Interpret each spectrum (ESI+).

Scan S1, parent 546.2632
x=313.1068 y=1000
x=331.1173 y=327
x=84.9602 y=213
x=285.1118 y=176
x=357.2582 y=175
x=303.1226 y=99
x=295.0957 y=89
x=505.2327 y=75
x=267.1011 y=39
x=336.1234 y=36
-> Formula candidates: C29H41NO7P+ 0.09. Observed at 3.5 min.

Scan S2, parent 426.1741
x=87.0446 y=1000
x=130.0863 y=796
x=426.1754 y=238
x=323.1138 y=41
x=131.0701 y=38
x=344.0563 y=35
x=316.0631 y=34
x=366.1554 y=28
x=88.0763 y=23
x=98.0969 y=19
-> Fragments with one fitting formula: 130.0863 C6H12NO2+, 87.0446 C4H7O2+. Formula candidates: C18H29NNaO9+ 0.35; C20H28NO9+ 0.11. Observed at 3.6 min.

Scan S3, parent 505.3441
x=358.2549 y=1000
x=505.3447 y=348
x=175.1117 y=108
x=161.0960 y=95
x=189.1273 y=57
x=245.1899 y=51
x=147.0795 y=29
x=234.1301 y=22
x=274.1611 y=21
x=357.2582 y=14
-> Formula candidates: C29H49N2O3S+ 0.11. Observed at 3.6 min.

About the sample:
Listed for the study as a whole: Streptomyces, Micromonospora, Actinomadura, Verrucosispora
Instrument: Q Exactive
Study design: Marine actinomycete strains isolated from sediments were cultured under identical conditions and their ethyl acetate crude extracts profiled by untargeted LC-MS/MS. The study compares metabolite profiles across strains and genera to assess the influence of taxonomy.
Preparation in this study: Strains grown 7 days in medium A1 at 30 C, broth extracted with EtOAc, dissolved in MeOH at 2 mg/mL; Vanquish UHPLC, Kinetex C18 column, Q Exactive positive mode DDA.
Medium: medium A1
Extract: ethyl acetate
Time: 7 days
Method: Q Exactive, C18, positive mode
Material: bacterial culture crude extract
Strain: PTE-017
Dataset: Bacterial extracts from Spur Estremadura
